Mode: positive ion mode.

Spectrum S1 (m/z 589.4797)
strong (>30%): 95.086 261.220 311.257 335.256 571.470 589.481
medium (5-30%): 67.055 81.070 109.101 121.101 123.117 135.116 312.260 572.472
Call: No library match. Formula: undetermined. Small ions: 135.116 C10H15+, 123.117 C9H15+, 121.101 C9H13+, 109.101 C8H13+, 95.086 C7H11+, 81.070 C6H9+, 67.055 C5H7+. RT = 19.0 min

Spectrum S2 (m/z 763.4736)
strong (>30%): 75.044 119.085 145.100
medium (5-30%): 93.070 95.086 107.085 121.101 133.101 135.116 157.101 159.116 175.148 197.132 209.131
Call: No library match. Formula: undetermined. Small ions: 133.101 C10H13+, 121.101 C9H13+, 119.085 C9H11+, 107.085 C8H11+, 95.086 C7H11+, 93.070 C7H9+, 75.044 C3H7O2+. RT = 19.0 min

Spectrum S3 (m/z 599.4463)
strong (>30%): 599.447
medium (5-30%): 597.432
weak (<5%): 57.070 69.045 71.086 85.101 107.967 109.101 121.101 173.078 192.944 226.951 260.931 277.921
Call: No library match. Formula: undetermined. Small ions: 121.101 C9H13+, 109.101 C8H13+, 85.101 C6H13+, 71.086 C5H11+, 69.045 C3H5N2+, 57.070 C4H9+. RT = 19.1 min

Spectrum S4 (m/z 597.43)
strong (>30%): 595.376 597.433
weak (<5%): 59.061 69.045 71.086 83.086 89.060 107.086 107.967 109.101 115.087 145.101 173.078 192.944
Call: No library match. Formula: undetermined. Small ions: 109.101 C8H13+, 69.045 C3H5N2+, 59.061 C2H7N2+. RT = 19.0 min

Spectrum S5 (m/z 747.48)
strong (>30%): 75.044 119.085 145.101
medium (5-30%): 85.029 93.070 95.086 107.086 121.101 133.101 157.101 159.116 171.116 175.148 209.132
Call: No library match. Formula: undetermined. Small ions: 133.101 C10H13+, 121.101 C9H13+, 119.085 C9H11+, 107.086 C8H11+, 95.086 C7H11+, 93.070 C7H9+, 85.029 C4H5O2+, 75.044 C3H7O2+. RT = 19.0 min

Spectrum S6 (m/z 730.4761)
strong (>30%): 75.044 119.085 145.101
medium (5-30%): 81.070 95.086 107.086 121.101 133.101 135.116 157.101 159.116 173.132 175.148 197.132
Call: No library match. Formula: undetermined. Small ions: 133.101 C10H13+, 121.101 C9H13+, 119.085 C9H11+, 107.086 C8H11+, 95.086 C7H11+, 81.070 C6H9+, 75.044 C3H7O2+. RT = 19.1 min

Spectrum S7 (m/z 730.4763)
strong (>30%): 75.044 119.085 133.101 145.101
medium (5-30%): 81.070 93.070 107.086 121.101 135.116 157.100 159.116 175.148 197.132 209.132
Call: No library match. Formula: undetermined. Small ions: 133.101 C10H13+, 121.101 C9H13+, 119.085 C9H11+, 107.086 C8H11+, 93.070 C7H9+, 81.070 C6H9+, 75.044 C3H7O2+. RT = 19.0 min

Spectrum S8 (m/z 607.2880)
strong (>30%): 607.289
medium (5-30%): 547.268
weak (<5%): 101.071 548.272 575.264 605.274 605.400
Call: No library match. Formula: undetermined. Small ions: 101.071 C4H9N2O+. RT = 19.1 min

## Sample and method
Species: Nostoc punctiforme
MS platform: Q Exactive
Preparation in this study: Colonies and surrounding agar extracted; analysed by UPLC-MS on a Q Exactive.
Sample metadata: genotype: pks2 knockout; extract: agar surrounding colonies; strain: ATCC 29133 (PCC 73102)
Study: Nostoc punctiforme ATCC 29133
MassIVE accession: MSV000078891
